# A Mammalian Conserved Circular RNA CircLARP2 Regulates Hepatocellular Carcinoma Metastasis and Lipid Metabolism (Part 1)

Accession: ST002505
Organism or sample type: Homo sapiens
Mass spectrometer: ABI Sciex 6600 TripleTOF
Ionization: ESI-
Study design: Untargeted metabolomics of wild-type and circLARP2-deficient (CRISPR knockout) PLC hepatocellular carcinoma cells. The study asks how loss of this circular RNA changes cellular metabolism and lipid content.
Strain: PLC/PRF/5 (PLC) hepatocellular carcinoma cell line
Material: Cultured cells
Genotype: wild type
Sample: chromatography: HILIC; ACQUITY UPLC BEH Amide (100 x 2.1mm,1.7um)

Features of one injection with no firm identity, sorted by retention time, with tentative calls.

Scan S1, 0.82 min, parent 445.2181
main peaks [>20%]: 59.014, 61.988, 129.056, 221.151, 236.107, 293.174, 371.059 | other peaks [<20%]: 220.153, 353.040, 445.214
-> Low-mass fragments fit 59.014 C2H3O2-. Candidate ion formulas, none certain: C20H33N2O9- (69% of fragment height).

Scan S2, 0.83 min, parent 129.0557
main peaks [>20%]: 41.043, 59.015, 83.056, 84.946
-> Tentative composition C6H9O3-. Much of the strong signal is not assigned to this ion.

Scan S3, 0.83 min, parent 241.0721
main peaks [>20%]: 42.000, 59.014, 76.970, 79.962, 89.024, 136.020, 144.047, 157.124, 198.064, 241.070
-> The ion is C12H9N4O2-. This scan alone may not settle the call. Much of the strong signal is not assigned to this ion. The spectrum may be mixed.

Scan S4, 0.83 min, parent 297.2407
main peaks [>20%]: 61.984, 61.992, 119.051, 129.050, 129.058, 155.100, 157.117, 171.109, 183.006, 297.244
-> Tentative composition C18H33O3-. This scan alone may not settle the call. The spectrum may be mixed.

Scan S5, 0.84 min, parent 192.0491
main peaks [>20%]: 59.012, 71.991 [C2H2NS-], 74.007 [C2H4NS-], 79.954 | other peaks [<20%]: 117.032, 148.034, 148.052
-> Likely formula C10H11NOS ([M-H]-, ion C10H10NOS-). Likely class: Benzene and substituted derivatives. This scan alone may not settle the call. Confidence 0.90.
Possible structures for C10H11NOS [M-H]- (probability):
N-ethanethioyl-2-phenylacetamide, CC(=S)NC(=O)Cc1ccccc1 (0.18)
O=C(Cc1ccccc1)NC=CS (in silico) (0.09)
something else (0.73)

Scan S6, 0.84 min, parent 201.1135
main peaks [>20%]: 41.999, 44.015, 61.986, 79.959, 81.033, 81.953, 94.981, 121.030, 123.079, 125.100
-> Tentative composition C10H17O4-. Much of the strong signal is not assigned to this ion. The spectrum may be mixed.

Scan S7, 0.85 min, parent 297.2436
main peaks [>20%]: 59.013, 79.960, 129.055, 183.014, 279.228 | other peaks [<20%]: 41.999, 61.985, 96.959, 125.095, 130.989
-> Tentative composition C18H33O3-. This scan alone may not settle the call. The spectrum may be mixed.

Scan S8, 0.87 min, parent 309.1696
main peaks [>20%]: 96.959, 99.010 [C4H3O3-], 117.023, 129.055 [C6H9O3-], 152.084, 153.094, 209.157, 281.246 | other peaks [<20%]: 79.959, 122.976
-> Tentative composition C17H25O5-. This spectrum alone may not be enough to confirm it. Confidence 0.78.

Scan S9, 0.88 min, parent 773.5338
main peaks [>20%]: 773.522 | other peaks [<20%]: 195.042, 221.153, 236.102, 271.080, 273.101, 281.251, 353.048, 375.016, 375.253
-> Tentative composition C42H78O10P-.

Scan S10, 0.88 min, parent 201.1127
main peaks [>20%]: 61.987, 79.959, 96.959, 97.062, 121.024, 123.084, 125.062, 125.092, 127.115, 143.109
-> Tentative composition C10H17O4-. Much of the strong signal is not assigned to this ion.

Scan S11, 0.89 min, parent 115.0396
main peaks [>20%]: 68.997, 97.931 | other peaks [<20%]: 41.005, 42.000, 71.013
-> Tentative composition C5H7O3-. This scan alone may not settle the call. Much of the strong signal is not assigned to this ion. The spectrum may be mixed.

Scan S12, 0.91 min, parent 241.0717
main peaks [>20%]: 42.000, 198.066 [C11H8N3O- (loss of HNCO)], 241.072 [C12H9N4O2- (precursor)] | other peaks [<20%]: 59.013, 68.996, 74.989, 76.983, 129.063, 157.119, 225.025
-> The ion is C12H9N4O2-. Likely class: Pteridines and derivatives. This scan alone may not settle the call. Confidence 0.98.

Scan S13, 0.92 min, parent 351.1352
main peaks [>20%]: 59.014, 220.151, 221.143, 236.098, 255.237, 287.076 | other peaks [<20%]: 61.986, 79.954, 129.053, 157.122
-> Tentative composition C17H25ClNaO4-. Another ion of the same compound would help confirm this.

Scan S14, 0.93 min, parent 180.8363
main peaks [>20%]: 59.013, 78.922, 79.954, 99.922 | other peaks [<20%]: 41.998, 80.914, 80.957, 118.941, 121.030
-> Likely inorganic or metal-containing ion. Confidence 0.80.

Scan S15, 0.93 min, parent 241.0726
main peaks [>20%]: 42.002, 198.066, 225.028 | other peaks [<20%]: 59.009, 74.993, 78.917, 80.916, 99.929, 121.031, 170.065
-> The ion is C12H9N4O2-. This scan alone may not settle the call.

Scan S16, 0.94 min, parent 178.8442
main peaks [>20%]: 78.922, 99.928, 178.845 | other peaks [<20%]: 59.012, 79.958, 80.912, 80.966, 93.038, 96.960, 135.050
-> Likely inorganic or metal-containing ion. Confidence 0.80.

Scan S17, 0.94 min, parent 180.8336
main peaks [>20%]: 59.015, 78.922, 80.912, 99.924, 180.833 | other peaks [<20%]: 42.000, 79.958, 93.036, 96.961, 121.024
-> Likely inorganic or metal-containing ion. Confidence 0.80.

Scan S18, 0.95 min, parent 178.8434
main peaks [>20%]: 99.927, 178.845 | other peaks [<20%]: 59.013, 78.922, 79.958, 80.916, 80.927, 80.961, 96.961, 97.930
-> Likely inorganic or metal-containing ion. Confidence 0.80.

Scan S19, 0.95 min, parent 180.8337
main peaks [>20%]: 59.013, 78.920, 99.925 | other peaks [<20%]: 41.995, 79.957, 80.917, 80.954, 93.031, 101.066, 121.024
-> Likely inorganic or metal-containing ion. Confidence 0.80.

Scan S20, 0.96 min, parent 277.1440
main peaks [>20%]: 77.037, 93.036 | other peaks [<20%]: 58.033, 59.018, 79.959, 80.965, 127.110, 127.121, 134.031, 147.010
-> The ion is C16H21O4-. Much of the strong signal is not assigned to this ion.

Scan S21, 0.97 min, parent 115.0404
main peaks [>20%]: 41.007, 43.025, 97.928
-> Tentative composition C5H7O3-. Much of the strong signal is not assigned to this ion. The spectrum may be mixed.

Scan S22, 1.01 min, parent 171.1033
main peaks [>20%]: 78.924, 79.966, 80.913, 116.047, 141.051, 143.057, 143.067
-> The ion is C9H15O3-. This scan alone may not settle the call. Much of the strong signal is not assigned to this ion. The spectrum may be mixed.

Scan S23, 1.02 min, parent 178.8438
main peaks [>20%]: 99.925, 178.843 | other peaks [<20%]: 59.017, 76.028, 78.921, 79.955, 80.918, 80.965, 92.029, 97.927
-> Likely inorganic or metal-containing ion. Confidence 0.80.

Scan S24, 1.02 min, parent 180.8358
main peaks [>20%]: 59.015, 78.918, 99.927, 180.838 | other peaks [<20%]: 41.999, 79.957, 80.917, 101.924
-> Likely inorganic or metal-containing ion. Confidence 0.80.

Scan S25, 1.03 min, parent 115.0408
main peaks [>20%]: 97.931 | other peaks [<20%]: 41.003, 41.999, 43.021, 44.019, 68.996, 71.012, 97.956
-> Likely formula C5H8O3 ([M-H]-, ion C5H7O3-). Much of the strong signal is not assigned to this ion. The spectrum may be mixed.

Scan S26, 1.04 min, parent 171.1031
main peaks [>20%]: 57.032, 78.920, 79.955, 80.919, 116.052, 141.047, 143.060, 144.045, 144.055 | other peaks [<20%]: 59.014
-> The ion is C9H15O3-. This scan alone may not settle the call. Much of the strong signal is not assigned to this ion. The spectrum may be mixed.

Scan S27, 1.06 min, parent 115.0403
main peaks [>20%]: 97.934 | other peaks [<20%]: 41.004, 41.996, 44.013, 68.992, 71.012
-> Tentative composition C5H7O3-. Much of the strong signal is not assigned to this ion.

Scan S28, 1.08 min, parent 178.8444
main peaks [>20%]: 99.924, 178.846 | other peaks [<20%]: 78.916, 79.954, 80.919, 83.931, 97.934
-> Likely inorganic or metal-containing ion. Confidence 0.80.

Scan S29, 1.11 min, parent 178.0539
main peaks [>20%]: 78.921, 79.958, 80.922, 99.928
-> Tentative composition C6H12NO3S-. Much of the strong signal is not assigned to this ion.

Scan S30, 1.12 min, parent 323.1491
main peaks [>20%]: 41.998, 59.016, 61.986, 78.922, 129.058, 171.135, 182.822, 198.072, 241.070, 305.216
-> Tentative composition C17H23O6-. Another ion of the same compound would help confirm this. Much of the strong signal is not assigned to this ion. The spectrum may be mixed.

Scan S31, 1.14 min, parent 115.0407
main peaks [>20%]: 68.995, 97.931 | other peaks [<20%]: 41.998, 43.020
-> Likely formula C5H8O3 ([M-H]-, ion C5H7O3-). Much of the strong signal is not assigned to this ion.

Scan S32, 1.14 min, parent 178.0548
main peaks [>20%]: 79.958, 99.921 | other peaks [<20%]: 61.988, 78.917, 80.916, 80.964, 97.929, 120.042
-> Tentative composition C6H12NO3S-. Confidence 0.75.

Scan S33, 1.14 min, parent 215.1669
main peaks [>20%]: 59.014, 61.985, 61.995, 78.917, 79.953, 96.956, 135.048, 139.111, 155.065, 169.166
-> Tentative composition C12H23O3-. This scan alone may not settle the call. Much of the strong signal is not assigned to this ion.

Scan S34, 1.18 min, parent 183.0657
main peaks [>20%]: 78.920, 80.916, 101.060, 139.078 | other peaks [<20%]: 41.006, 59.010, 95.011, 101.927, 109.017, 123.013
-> Tentative composition C9H11O4-. This spectrum alone may not be enough to confirm it. Much of the strong signal is not assigned to this ion. The spectrum may be mixed.
